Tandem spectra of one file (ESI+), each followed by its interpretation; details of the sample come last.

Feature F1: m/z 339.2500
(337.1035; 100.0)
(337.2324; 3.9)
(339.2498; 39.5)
Ion formula probably C18H36NaO4+. Some main peaks are unassigned, so the spectrum may be mixed. Observed at 4.3 min.

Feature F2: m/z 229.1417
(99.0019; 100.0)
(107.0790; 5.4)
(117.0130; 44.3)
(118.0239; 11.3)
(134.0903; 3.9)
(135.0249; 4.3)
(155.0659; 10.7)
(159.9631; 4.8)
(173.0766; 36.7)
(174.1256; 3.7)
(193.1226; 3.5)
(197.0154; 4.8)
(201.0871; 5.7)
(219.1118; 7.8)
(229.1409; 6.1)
Likely Dibutyl maleate, CCCCOC(=O)C=CC(=O)OCCCC (C12H20O4, [M+H]+). Some main peaks are unassigned, so the spectrum may be mixed. Observed at 4.3 min.

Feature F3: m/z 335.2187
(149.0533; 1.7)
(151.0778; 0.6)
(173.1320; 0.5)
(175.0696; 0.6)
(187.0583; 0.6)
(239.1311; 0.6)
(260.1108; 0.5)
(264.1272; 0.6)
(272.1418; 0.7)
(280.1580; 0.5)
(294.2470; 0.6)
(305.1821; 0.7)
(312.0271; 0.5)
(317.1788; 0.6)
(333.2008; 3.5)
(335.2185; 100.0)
Ion formula probably C18H32NaO4+. This scan alone may not settle the call. Observed at 4.1 min.

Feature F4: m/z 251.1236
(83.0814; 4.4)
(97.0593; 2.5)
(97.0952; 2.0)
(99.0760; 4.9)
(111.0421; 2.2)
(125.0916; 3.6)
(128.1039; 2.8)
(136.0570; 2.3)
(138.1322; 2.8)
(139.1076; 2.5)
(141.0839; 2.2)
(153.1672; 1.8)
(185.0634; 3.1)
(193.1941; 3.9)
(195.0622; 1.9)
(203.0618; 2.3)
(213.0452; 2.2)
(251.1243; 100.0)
Ion formula probably C12H20NaO4+. This scan alone may not settle the call. Observed at 4.3 min.

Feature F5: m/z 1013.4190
(163.0728; 0.7) <C8H12NaO2+>
(391.2241; 0.7)
(441.3111; 0.7)
(451.2450; 1.5)
(452.2551; 1.0)
(453.2442; 0.7)
(507.2628; 0.7)
(511.2822; 0.9)
(653.2938; 1.9)
(705.2566; 1.0)
(833.3520; 1.3) <C40H58NaO17+>
(893.3853; 3.3)
(894.3760; 1.6)
(953.4016; 10.5)
(954.4055; 4.2)
(955.4099; 1.2)
(1009.4701; 1.0)
(1013.4192; 100.0) <C46H70NaO23+ (precursor)>
Ion formula probably C46H70NaO23+. This scan alone may not settle the call. Observed at 4.1 min.

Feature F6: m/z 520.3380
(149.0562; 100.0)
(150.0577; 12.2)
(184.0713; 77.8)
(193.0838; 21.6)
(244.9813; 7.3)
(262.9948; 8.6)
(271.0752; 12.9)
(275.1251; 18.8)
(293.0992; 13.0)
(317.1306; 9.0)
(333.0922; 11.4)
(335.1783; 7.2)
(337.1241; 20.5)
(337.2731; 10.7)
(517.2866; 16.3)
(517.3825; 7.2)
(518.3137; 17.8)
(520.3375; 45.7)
Composition C26H51NO7P+; not identified further. This scan alone may not settle the call. Observed at 4.2 min.

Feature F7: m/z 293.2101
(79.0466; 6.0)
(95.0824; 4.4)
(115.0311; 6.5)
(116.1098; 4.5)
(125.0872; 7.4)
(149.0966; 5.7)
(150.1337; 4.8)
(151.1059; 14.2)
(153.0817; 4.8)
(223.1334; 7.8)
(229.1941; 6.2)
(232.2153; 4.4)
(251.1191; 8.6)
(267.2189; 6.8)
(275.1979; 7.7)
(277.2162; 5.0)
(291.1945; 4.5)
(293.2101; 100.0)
Composition C18H29O3+; not identified further. This scan alone may not settle the call. Observed at 4.3 min.

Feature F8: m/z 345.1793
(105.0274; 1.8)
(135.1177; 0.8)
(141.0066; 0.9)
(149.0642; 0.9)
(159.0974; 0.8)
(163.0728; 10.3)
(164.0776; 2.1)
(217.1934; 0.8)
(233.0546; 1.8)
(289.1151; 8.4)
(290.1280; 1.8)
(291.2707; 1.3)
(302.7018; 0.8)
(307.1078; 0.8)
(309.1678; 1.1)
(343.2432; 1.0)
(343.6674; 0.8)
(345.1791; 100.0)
Ion formula probably C19H25N2O4+. This scan alone may not settle the call. Observed at 4.4 min.

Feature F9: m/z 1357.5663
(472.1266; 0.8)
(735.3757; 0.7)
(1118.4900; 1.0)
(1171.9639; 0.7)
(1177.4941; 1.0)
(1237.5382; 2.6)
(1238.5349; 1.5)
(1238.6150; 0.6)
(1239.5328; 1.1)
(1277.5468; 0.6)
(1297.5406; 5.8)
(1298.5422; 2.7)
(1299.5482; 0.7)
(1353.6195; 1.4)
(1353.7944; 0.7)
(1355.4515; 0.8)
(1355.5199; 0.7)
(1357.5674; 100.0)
Losses from the precursor: C2H4O2 to 1297.5406, C6H12O6 to 1177.4941. Formula: undetermined. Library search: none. Observed at 4.3 min.

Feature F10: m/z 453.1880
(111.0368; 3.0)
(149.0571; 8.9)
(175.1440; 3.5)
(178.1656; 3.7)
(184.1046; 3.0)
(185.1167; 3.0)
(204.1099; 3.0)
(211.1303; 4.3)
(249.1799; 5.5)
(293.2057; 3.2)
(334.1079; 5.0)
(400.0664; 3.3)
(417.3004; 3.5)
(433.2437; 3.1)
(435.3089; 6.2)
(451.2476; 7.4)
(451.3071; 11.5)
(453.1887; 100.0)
Ion formula probably C24H30NaO7+. This ion alone may not settle the call. Observed at 4.2 min.

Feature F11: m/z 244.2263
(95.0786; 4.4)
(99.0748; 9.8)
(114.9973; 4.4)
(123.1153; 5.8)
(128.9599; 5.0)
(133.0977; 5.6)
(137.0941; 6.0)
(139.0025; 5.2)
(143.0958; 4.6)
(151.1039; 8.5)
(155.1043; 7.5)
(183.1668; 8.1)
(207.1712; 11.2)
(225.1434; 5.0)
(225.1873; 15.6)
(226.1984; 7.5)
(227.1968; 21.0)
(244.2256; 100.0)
Composition C14H30NO2+; not identified further. This scan alone may not settle the call. Observed at 4.1 min.

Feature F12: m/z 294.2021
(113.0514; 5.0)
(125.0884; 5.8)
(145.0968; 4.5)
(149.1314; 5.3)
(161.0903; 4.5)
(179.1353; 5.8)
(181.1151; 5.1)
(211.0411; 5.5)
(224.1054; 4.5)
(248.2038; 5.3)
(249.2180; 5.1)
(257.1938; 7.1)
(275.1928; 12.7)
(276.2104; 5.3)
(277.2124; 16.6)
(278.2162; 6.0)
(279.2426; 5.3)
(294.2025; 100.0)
Ion formula probably C15H29NNaO3+. This ion alone may not settle the call. Observed at 4.4 min.

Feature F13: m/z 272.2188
(81.0615; 7.6)
(85.0966; 8.5)
(90.0473; 100.0)
(99.1252; 5.2)
(109.0974; 10.6)
(149.0658; 6.4)
(156.1774; 4.5)
(161.1284; 4.7)
(166.0542; 6.6)
(183.1703; 8.0)
(184.1641; 7.3)
(208.2046; 5.0) <C14H26N+>
(211.1648; 5.4)
(239.0799; 7.3)
(247.2419; 5.7)
(253.1923; 7.6)
(270.3184; 13.0)
(272.2195; 45.1) <C15H30NO3+ (precursor)>
Composition C15H30NO3+; not identified further. This scan alone may not settle the call. Observed at 4.4 min.

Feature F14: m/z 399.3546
(90.9409; 2.4)
(123.1065; 4.0)
(161.0908; 2.6)
(175.0889; 2.8)
(211.0627; 2.4)
(223.1673; 4.5)
(243.0940; 3.2)
(296.2195; 2.6)
(296.2945; 100.0) <C19H38NO+>
(297.2992; 16.4)
(319.2341; 2.5)
(357.1552; 2.7)
(379.2916; 5.0)
(397.2065; 2.9)
(397.2510; 8.9)
(397.2828; 3.0)
(397.3284; 6.0)
(399.3542; 6.7) <C23H47N2O3+ (precursor)>
Ion formula probably C23H47N2O3+. Observed at 4.4 min.
Structure candidates for C23H46N2O3 [M+H]+, most likely first: pendecamaine, CCCCCCCCCCCCCCCC(=O)NCCC[N+](C)(C)CC(=O)[O-]: 0.47; something else: 0.53

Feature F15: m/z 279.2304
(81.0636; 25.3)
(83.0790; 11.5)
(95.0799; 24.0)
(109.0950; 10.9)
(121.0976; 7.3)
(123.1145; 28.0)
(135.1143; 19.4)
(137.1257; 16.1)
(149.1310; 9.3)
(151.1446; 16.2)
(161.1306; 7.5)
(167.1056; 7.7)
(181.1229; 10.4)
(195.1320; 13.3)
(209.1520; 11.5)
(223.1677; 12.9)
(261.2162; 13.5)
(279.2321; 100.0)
Ion formula probably C18H31O2+. Some main peaks are unassigned, so the spectrum may be mixed. Observed at 4.4 min.

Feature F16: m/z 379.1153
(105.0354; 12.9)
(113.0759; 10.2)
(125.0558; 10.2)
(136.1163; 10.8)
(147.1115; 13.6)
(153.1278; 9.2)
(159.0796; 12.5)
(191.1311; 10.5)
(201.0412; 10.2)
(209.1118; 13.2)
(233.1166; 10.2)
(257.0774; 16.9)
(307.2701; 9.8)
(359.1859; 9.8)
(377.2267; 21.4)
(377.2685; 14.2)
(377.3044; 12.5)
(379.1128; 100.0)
Ion formula probably C20H20NaO6+. Observed at 4.1 min.

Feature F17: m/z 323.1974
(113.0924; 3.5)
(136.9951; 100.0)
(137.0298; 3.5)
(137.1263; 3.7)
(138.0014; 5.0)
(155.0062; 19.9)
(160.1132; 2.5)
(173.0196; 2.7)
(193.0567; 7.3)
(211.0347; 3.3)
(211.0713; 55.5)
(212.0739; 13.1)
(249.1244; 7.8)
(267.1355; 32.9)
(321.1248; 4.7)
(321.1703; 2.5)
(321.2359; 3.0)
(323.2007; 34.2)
Ion formula probably C15H32O5P+. This scan alone may not settle the call. Some main peaks are unassigned, so the spectrum may be mixed. Observed at 4.4 min.

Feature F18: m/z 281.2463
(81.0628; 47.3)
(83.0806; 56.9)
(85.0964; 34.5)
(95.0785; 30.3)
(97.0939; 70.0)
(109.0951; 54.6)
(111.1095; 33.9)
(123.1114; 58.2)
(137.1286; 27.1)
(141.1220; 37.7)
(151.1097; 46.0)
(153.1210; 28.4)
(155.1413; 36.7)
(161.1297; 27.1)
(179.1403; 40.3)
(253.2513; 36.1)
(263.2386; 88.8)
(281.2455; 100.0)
Ion formula probably C18H33O2+. Some main peaks are unassigned, so the spectrum may be mixed. Observed at 4.3 min.

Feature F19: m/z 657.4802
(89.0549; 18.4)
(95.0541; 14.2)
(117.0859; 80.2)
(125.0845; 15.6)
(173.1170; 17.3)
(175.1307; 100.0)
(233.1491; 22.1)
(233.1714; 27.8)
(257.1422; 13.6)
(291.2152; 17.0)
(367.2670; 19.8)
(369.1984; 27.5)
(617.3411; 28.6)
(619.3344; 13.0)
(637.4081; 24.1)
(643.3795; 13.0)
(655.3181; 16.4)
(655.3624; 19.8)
Likely PPG (11), CC(O)COC(C)COC(C)COC(C)COC(C)COC(C)COC(C)COC(C)COC(C)COC(C)COC(C)CO (C33H68O12, [M+H]+). Some main peaks are unassigned, so the spectrum may be mixed. Observed at 4.1 min.

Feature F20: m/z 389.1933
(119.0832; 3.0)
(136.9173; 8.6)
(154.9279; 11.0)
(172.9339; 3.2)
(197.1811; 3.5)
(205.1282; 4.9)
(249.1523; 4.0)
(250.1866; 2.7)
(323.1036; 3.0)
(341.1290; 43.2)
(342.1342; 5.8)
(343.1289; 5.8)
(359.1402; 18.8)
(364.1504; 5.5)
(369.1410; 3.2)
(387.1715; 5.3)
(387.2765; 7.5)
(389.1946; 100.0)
Ion formula probably C20H30NaO6+. This scan alone may not settle the call. Observed at 4.1 min.

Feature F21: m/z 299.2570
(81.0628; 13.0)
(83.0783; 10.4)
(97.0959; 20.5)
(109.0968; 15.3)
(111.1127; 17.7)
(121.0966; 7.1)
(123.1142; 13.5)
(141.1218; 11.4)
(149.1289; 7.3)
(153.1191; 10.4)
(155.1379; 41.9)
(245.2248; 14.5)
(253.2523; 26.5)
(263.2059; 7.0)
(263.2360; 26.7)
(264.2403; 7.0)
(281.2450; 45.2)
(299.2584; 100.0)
Composition C18H35O3+; not identified further. Observed at 4.2 min.

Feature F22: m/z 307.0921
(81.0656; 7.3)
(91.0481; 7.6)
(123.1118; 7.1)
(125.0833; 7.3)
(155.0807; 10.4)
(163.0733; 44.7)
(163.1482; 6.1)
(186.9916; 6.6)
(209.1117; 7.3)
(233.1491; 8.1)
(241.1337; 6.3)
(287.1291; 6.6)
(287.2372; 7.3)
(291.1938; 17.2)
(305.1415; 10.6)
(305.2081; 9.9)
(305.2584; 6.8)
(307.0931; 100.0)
Ion formula probably C17H16NaO4+. This scan alone may not settle the call. Observed at 4.4 min.

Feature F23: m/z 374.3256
(109.0953; 2.6)
(125.0565; 6.1)
(140.0408; 3.1)
(149.0565; 22.2)
(166.1612; 2.7)
(253.2057; 3.2)
(255.2307; 100.0) <C16H31O2+>
(256.2348; 12.8)
(257.2421; 3.9)
(260.1568; 2.5)
(263.2323; 3.0)
(267.1517; 4.5)
(294.1266; 2.7)
(313.1797; 2.9)
(313.2451; 5.1)
(326.6873; 3.1)
(372.3032; 5.8)
(374.3263; 75.5) <C21H44NO4+ (precursor)>
Ion formula probably C21H44NO4+. This scan alone may not settle the call. Observed at 4.4 min.

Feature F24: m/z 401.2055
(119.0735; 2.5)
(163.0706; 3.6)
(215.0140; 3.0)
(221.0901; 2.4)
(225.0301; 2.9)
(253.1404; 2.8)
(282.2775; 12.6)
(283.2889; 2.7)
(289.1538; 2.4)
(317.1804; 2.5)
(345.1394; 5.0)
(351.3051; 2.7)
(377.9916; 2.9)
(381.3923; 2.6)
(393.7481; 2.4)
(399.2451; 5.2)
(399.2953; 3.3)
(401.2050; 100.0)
Losses from the precursor: C4H8 to 345.1394. Formula: undetermined. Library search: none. Observed at 4.3 min.

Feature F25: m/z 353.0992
(81.0623; 2.0)
(191.1067; 2.2)
(233.0765; 100.0) <C11H14NaO4+>
(234.0799; 11.8)
(277.2149; 2.4)
(337.2396; 2.1)
(351.1198; 2.1)
(351.1801; 6.8)
(351.2145; 4.6)
(353.0994; 66.4) <C18H18NaO6+ (precursor)>
Ion C18H18NaO6+, likely [M+Na]+ of C18H18O6; structure open. This scan alone may not settle the call. Observed at 4.3 min.
Structure candidates for C18H18O6 [M+Na]+, most likely first: 4-(2-hydroxybenzoyl)oxybutyl 2-hydroxybenzoate, O=C(OCCCCOC(=O)c1ccccc1O)c1ccccc1O (in silico): 0.14; 3-(2-hydroxybenzoyl)oxybutyl 2-hydroxybenzoate, CC(CCOC(=O)c1ccccc1O)OC(=O)c1ccccc1O: 0.05; something else: 0.81

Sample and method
Sample origin: Homo sapiens
MS platform: maXis
Material: skin
Clinical group: healthy
Data set: DrugMetabolism
